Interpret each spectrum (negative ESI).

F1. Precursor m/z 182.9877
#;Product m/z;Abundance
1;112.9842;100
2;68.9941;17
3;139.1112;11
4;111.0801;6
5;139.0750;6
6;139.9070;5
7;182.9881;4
Reads as inorganic or metal-containing ion. This scan alone may not settle the call. Confidence 0.78. The spectrum may be mixed. tR 23.6 min. CE 21.5.

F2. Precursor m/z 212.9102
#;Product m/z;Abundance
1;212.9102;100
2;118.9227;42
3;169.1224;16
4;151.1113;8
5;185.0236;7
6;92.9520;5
Reads as inorganic or metal-containing ion. This scan alone may not settle the call. Confidence 0.78. tR 23.6 min. CE 21.5.

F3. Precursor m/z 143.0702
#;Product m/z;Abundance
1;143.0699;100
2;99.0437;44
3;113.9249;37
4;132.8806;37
Reads as inorganic or metal-containing ion. This scan alone may not settle the call. Confidence 0.78. The spectrum may be mixed. tR 23.6 min. CE 21.5.

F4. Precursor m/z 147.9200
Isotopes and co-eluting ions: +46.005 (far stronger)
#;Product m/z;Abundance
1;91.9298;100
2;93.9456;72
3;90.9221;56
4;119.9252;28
Reads as inorganic or metal-containing ion. Confidence 0.80. tR 23.6 min. CE 21.5.

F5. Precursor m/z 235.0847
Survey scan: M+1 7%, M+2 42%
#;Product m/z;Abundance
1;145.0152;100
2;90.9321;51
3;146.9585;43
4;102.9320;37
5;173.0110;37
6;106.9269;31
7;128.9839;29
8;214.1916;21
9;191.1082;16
Reads as inorganic or metal-containing ion. This scan alone may not settle the call. Confidence 0.78. tR 23.6 min. CE 21.5.

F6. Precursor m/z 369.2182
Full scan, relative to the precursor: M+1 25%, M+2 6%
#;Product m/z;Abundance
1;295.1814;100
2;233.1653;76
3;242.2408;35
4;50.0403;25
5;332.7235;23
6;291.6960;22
Tentative composition C22H29N2O3-. Confidence 0.51. tR 23.7 min. CE 21.5.
Peaks: 233.1653 = C14H21N2O-; 295.1814 = C19H23N2O- (loss of C3H6O2)

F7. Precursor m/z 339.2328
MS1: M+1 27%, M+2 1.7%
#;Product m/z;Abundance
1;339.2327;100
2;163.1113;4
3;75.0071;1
The ion is C23H31O2-. tR 23.7 min. CE 21.5.

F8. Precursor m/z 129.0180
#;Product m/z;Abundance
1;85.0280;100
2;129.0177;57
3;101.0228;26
Tentative composition C5H5O4-. The spectrum may be mixed. tR 23.7 min. CE 21.5.

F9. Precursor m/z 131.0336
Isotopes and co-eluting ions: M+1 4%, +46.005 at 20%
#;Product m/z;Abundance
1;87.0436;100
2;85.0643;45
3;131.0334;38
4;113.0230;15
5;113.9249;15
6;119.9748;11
Neutral losses: H2O to 113.0230, CO2 to 87.0436. tR 23.7 min. CE 21.5.

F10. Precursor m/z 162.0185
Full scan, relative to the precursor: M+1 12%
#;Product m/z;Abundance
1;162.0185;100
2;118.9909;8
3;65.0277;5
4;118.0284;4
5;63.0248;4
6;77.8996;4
Reads as inorganic or metal-containing ion. This scan alone may not settle the call. Confidence 0.78. tR 23.7 min. CE 21.5.

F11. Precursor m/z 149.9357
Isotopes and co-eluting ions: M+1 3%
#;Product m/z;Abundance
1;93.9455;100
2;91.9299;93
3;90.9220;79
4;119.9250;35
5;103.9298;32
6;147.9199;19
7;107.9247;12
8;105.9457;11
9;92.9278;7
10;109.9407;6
Reads as inorganic or metal-containing ion. Confidence 0.80. tR 23.7 min. CE 21.5.

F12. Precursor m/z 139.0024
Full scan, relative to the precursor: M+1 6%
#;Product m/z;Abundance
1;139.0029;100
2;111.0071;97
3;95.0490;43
Reads as inorganic or metal-containing ion. This scan alone may not settle the call. Confidence 0.78. tR 23.7 min. CE 21.5.

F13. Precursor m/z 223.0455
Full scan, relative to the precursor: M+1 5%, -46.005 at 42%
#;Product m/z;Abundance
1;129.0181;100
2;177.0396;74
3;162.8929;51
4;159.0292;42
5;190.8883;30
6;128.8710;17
Reads as inorganic or metal-containing ion. Confidence 0.80. tR 23.7 min. CE 21.5.

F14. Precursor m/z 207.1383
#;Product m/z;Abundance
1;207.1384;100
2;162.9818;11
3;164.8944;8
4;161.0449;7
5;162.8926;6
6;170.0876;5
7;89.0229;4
Reads as inorganic or metal-containing ion. Confidence 0.80. The spectrum may be mixed. tR 23.7 min. CE 21.5.

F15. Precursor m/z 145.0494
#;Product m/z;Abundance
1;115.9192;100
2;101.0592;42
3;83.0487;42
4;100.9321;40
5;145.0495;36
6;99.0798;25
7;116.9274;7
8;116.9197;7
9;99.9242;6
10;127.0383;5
Reads as inorganic or metal-containing ion. This scan alone may not settle the call. Confidence 0.78. The spectrum may be mixed. tR 23.7 min. CE 21.5.

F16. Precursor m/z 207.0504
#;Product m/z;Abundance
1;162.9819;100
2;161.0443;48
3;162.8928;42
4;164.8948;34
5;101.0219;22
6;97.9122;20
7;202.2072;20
Reads as inorganic or metal-containing ion. Confidence 0.80. The spectrum may be mixed. tR 23.7 min. CE 21.5.

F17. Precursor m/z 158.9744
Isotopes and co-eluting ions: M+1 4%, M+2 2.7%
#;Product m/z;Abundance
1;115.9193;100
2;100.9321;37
Reads as inorganic or metal-containing ion. Confidence 0.80. tR 23.7 min. CE 21.5.

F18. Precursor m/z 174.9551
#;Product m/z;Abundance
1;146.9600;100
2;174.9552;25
Reads as inorganic or metal-containing ion. This scan alone may not settle the call. Confidence 0.78. tR 23.7 min. CE 21.5.

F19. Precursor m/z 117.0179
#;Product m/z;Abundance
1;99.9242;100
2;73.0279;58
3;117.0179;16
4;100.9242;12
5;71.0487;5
Reads as inorganic or metal-containing ion. Confidence 0.80. The spectrum may be mixed. tR 23.7 min. CE 21.5.

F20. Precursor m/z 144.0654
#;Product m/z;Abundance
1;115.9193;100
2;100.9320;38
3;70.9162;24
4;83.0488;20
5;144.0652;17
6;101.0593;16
Reads as inorganic or metal-containing ion. Confidence 0.80. tR 23.7 min. CE 21.5.

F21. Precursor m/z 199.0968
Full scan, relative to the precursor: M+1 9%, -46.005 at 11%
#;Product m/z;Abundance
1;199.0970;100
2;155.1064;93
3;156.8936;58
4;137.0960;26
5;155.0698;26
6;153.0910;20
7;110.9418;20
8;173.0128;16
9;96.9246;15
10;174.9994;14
Neutral losses: CO2 to 155.1064, CH2O2 to 153.0910. tR 23.7 min. CE 21.5.

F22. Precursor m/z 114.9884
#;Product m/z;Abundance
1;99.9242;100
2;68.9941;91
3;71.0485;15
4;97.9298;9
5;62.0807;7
Reads as inorganic or metal-containing ion. This scan alone may not settle the call. Confidence 0.78. The spectrum may be mixed. tR 23.7 min. CE 21.5.

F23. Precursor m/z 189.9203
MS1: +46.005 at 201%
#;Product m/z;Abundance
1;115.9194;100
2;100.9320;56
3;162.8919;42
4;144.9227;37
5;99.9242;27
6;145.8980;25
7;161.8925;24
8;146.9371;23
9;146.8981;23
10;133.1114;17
Reads as inorganic or metal-containing ion. Confidence 0.80. tR 23.7 min. CE 21.5.

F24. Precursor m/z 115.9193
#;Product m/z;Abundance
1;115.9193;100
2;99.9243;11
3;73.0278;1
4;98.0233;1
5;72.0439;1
Reads as inorganic or metal-containing ion. Confidence 0.80. tR 23.7 min. CE 21.5.

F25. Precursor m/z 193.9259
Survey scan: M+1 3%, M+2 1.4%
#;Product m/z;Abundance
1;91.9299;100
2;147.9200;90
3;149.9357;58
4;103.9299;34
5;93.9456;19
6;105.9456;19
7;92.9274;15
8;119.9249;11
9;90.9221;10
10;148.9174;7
Reads as inorganic or metal-containing ion. Confidence 0.80. tR 23.7 min. CE 21.5.

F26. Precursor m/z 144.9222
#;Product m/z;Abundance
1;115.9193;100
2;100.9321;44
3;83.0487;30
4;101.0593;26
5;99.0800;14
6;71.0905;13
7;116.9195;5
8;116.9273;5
Reads as inorganic or metal-containing ion. Confidence 0.80. tR 23.7 min. CE 21.5.

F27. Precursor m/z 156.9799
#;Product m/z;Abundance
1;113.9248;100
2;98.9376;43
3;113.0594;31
Reads as inorganic or metal-containing ion. Confidence 0.80. The spectrum may be mixed. tR 23.7 min. CE 21.5.

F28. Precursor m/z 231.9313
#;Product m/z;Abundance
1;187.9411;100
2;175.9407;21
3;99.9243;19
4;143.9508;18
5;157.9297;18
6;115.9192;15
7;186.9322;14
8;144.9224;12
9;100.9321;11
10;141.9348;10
Reads as inorganic or metal-containing ion. Confidence 0.80. tR 23.7 min. CE 21.5.

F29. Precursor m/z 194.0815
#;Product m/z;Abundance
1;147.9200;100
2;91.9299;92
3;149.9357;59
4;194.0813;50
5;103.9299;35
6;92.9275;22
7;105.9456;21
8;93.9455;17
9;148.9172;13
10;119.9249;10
Reads as inorganic or metal-containing ion. Confidence 0.80. The spectrum may be mixed. tR 23.8 min. CE 21.5.

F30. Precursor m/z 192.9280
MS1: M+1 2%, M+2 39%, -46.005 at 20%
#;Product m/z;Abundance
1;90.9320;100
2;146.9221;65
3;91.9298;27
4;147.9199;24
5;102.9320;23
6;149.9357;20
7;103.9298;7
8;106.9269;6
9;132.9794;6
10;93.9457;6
Reads as inorganic or metal-containing ion. Confidence 0.80. tR 23.8 min. CE 21.5.

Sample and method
Sample origin: Solanum lycopersicum
Acquired on: Thermo Q Exactive Plus Orbitrap
Run details: treatment: hypoxia (48 h waterlogging); method: C30 reversed phase, negative mode; material: roots; extract: isopropanol/chloroform/methanol lipid extraction; strain: Moneymaker
Data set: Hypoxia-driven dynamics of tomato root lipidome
